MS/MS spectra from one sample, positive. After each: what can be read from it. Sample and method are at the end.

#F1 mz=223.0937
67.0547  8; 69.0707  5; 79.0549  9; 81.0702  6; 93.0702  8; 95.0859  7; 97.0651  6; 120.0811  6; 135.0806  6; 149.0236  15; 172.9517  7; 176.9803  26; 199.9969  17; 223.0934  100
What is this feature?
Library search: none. Formula: undetermined. Fragments with one fitting formula: 120.0811 C8H10N+, 97.0651 C6H9O+, 95.0859 C7H11+, 93.0702 C7H9+, 81.0702 C6H9+, 79.0549 C6H7+, 69.0707 C5H9+, 67.0547 C5H7+. Often a marker: 120.0811 (phenylalanine immonium); isomers are possible. Retention time: 1.9 min.

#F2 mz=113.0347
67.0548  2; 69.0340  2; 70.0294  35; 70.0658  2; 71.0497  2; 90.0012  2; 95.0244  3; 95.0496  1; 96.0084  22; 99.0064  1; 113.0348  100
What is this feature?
[M+H]+ of C4H4N2O2; best candidate, uncertain: Uracil, O=c1cc[nH]c(=O)[nH]1. Class: Diazines. Retention time: 1.7 min.
Fragment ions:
  m/z 70.0294 C3H4NO+
  m/z 95.0244 C4H3N2O+
  m/z 96.0084 C4H2NO2+
  m/z 113.0348 C4H5N2O2+ (precursor)
Possible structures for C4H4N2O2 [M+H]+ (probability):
  Uracil, O=c1cc[nH]c(=O)[nH]1, p=0.67
  not listed, p=0.33

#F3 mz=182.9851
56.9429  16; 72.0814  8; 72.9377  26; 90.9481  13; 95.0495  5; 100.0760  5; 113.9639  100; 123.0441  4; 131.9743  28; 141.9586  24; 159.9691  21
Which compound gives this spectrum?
Likely inorganic or metal-containing ion. Retention time: 1.7 min.

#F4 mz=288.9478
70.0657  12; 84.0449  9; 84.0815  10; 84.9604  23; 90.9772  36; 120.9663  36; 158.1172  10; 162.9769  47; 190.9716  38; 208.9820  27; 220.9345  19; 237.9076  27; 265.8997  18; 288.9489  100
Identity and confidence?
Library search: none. Formula: undetermined. Losses from the precursor: HPO3 to 208.9820, H3PO4 to 190.9716. Fragments with one fitting formula: 84.0815 C5H10N+, 84.0449 C4H6NO+, 70.0657 C4H8N+. Often a marker: 84.0815 (lysine or pipecolate immonium), 84.0449 (glutamate or glutamine fragment), 70.0657 (proline immonium); isomers are possible. Retention time: 1.7 min.

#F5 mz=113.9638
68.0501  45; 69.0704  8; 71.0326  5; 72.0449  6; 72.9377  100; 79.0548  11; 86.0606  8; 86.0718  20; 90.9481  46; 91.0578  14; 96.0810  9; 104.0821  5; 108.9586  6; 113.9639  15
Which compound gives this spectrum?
Likely iron adduct ion: FeC2H4NO+. Retention time: 1.9 min.

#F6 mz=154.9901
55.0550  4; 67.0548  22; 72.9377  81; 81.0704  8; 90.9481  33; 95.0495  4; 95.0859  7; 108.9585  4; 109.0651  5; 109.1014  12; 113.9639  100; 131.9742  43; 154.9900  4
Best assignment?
Likely inorganic or metal-containing ion. Retention time: 1.7 min.

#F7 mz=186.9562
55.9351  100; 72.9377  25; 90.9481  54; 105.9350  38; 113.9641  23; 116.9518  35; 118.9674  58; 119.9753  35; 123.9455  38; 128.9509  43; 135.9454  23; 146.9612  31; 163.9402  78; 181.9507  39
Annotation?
Likely inorganic or metal-containing ion. Retention time: 1.7 min.

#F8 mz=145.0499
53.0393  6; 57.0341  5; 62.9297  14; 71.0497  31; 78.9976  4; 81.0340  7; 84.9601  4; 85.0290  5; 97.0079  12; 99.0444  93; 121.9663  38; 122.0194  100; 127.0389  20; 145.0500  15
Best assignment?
Composition C6H9O4+; not identified further. Some main peaks are unassigned, so the spectrum may be mixed. Retention time: 2.0 min.

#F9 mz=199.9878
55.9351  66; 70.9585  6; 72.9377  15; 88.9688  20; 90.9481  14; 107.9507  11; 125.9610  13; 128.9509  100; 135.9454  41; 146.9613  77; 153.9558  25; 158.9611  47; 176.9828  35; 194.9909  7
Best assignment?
Likely inorganic or metal-containing ion. Retention time: 1.8 min.

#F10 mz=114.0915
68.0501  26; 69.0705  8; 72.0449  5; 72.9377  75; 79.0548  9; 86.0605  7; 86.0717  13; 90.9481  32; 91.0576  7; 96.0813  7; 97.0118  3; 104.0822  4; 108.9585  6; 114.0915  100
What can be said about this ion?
Ion C6H12NO+, likely [M+H]+ of C6H11NO; structure open. Retention time: 1.7 min.

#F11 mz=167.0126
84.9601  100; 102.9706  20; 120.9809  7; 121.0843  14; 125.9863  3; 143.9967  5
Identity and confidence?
Likely inorganic or metal-containing ion. Retention time: 1.9 min.

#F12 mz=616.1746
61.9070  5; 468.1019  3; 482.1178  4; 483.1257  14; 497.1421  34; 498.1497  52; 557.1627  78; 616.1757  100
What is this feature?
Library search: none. Ranked ion formulas (unconfirmed): C40H26NO6+ 0.12. Retention time: 2.9 min.

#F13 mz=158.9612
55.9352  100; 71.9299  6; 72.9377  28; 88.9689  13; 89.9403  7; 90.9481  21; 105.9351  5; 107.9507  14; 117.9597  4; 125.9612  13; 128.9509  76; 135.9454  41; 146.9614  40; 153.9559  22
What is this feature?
Likely inorganic or metal-containing ion. Retention time: 1.8 min.

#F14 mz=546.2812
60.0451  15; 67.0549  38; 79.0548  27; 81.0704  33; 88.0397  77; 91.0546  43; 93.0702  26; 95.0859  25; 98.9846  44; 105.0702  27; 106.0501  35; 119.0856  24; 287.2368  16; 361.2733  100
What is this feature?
Likely the lipid LPS 20:4 (C26H44NO9P, [M+H]+). Retention time: 2.7 min.
Fragment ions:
  m/z 60.0451 C2H6NO+
  m/z 67.0549 C5H7+
  m/z 79.0548 C6H7+
  m/z 81.0704 C6H9+
  m/z 88.0397 C3H6NO2+
  m/z 91.0546 C7H7+
  m/z 93.0702 C7H9+
  m/z 95.0859 C7H11+
  m/z 98.9846 H4O4P+
  m/z 105.0702 C8H9+
  m/z 106.0501 C3H8NO3+
  m/z 119.0856 C9H11+
  m/z 287.2368 C20H31O+
  m/z 361.2733 C23H37O3+

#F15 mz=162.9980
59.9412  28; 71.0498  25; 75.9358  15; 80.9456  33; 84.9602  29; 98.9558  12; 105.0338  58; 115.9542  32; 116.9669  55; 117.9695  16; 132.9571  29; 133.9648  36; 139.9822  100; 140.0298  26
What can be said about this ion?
Likely inorganic or metal-containing ion. Retention time: 1.9 min.

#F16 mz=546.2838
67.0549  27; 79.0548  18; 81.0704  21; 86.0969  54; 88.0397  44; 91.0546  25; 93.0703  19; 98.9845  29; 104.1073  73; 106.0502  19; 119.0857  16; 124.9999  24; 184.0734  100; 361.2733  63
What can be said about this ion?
A weak lead: LPS 20:4, C26H44NO9P, [M+H]+. This scan alone may not settle the call. Retention time: 3.0 min.
Fragment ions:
  m/z 67.0549 C5H7+
  m/z 79.0548 C6H7+
  m/z 81.0704 C6H9+
  m/z 86.0969 C5H12N+
  m/z 88.0397 C3H6NO2+
  m/z 91.0546 C7H7+
  m/z 93.0703 C7H9+
  m/z 98.9845 H4O4P+
  m/z 104.1073 C5H14NO+
  m/z 106.0502 C3H8NO3+
  m/z 119.0857 C9H11+
  m/z 124.9999 C2H6O4P+
  m/z 184.0734 C5H15NO4P+
  m/z 361.2733 C23H37O3+

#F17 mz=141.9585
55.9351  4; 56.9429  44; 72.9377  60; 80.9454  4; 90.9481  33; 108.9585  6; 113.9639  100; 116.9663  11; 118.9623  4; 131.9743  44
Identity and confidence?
Likely inorganic or metal-containing ion. Retention time: 1.7 min.

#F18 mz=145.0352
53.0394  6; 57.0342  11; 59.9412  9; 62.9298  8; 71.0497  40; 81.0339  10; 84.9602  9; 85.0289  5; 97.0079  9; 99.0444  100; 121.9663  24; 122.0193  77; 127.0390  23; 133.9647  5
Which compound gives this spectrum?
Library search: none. Formula: undetermined. Retention time: 1.7 min.

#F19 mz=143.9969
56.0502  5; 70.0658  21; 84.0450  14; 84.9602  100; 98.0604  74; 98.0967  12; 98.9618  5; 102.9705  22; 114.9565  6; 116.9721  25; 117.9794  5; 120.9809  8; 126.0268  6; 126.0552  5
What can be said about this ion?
Likely calcium adduct ion: CaC4H5N2Na+. This scan alone may not settle the call. Retention time: 1.9 min.

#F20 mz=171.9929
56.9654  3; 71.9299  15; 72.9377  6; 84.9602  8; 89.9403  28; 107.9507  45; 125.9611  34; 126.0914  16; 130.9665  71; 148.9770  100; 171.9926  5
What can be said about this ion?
Likely inorganic or metal-containing ion. Retention time: 1.9 min.

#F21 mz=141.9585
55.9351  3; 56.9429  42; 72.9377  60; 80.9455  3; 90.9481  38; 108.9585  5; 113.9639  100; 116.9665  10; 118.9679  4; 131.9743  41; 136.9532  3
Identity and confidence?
Likely inorganic or metal-containing ion. Retention time: 1.8 min.

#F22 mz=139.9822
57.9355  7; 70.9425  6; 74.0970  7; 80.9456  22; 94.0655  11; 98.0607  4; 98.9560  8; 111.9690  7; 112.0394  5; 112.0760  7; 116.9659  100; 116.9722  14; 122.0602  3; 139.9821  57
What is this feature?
Likely inorganic or metal-containing ion. Retention time: 1.9 min.

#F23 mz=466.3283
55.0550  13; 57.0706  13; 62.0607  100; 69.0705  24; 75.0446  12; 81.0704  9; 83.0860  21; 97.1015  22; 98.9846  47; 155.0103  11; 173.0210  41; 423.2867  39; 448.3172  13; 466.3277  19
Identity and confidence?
Ion C23H49NO6P+, likely [M+H]+ of C23H48NO6P; structure open. Class: Glycerophospholipids. Retention time: 3.0 min.
Fragment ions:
  m/z 55.0550 C4H7+
  m/z 57.0706 C4H9+
  m/z 62.0607 C2H8NO+
  m/z 69.0705 C5H9+
  m/z 75.0446 C3H7O2+
  m/z 81.0704 C6H9+
  m/z 83.0860 C6H11+
  m/z 97.1015 C7H13+
  m/z 98.9846 H4O4P+
  m/z 155.0103 C3H8O5P+
  m/z 173.0210 C3H10O6P+
  m/z 423.2867 C21H44O6P+
  m/z 466.3277 C23H49NO6P+ (precursor)

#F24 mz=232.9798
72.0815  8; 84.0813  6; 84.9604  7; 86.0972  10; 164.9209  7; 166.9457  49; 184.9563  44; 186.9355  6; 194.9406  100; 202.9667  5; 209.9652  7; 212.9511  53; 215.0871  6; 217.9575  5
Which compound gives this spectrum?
Likely inorganic or metal-containing ion. Retention time: 1.9 min.

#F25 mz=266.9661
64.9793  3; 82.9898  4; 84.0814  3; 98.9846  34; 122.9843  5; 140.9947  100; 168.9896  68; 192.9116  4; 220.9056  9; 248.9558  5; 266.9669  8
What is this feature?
Tentatively 2,3-Bisphosphoglyceric acid, O=C(O)C(COP(=O)(O)O)OP(=O)(O)O or a related isomer (C3H8O10P2, [M+H]+). Class: Organic phosphonic acids and derivatives. Retention time: 1.8 min.
Fragment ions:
  m/z 98.9846 H4O4P+
  m/z 122.9843 C2H4O4P+
  m/z 140.9947 C2H6O5P+
  m/z 168.9896 C3H6O6P+
  m/z 248.9558 C3H7O9P2+
  m/z 266.9669 C3H9O10P2+ (precursor)
Possible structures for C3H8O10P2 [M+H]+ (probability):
  2,3-Bisphosphoglyceric acid, O=C(O)C(COP(=O)(O)O)OP(=O)(O)O, p=0.48
  1,3-Bisphosphoglyceric acid, O=C(OP(=O)(O)O)C(O)COP(=O)(O)O, p=0.09
  (1,2-dihydroxy-3-oxo-3-phosphonooxypropyl)phosphonic acid, O=C(OP(=O)(O)O)C(O)C(O)P(=O)(O)O, p=0.03
  not listed, p=0.40

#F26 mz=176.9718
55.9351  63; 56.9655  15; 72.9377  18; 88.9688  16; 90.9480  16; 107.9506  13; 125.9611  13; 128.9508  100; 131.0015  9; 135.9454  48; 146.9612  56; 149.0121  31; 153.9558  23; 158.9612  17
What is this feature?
Likely inorganic or metal-containing ion. Retention time: 1.7 min.

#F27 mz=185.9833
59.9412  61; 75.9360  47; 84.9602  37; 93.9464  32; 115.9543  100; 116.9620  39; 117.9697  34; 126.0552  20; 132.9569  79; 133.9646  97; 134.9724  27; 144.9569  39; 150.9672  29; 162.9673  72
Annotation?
Likely inorganic or metal-containing ion. Retention time: 1.7 min.

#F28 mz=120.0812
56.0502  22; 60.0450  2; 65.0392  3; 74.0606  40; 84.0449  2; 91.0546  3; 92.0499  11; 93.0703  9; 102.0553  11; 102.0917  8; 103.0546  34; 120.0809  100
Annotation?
Composition C8H10N+; not identified further. Retention time: 2.0 min.
Fragment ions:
  m/z 56.0502 C3H6N+
  m/z 65.0392 C5H5+
  m/z 91.0546 C7H7+
  m/z 92.0499 C6H6N+
  m/z 93.0703 C7H9+
  m/z 103.0546 C8H7+
  m/z 120.0809 C8H10N+ (precursor)

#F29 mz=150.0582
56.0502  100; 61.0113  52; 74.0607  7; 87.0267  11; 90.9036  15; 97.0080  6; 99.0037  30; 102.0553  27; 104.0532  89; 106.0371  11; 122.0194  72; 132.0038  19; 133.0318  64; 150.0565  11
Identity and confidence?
[M+H]+ of C5H11NO2S, probably Methionine, CSCCC(N)C(=O)O. Class: Carboxylic acids and derivatives. Retention time: 1.7 min.
Fragment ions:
  m/z 56.0502 C3H6N+
  m/z 61.0113 C2H5S+
  m/z 74.0607 C3H8NO+
  m/z 87.0267 C4H7S+
  m/z 102.0553 C4H8NO2+
  m/z 104.0532 C4H10NS+
  m/z 133.0318 C5H9O2S+
Possible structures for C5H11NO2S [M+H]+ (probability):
  Methionine, CSCCC(N)C(=O)O, p=0.76
  not listed, p=0.24

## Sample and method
Source: Golden Syrian hamster
MS platform: Q Exactive Plus
Sample metadata: health: uninfected; method: C8 column, positive mode, Q Exactive Plus; treatment: no antibiotics; material: gut
Title: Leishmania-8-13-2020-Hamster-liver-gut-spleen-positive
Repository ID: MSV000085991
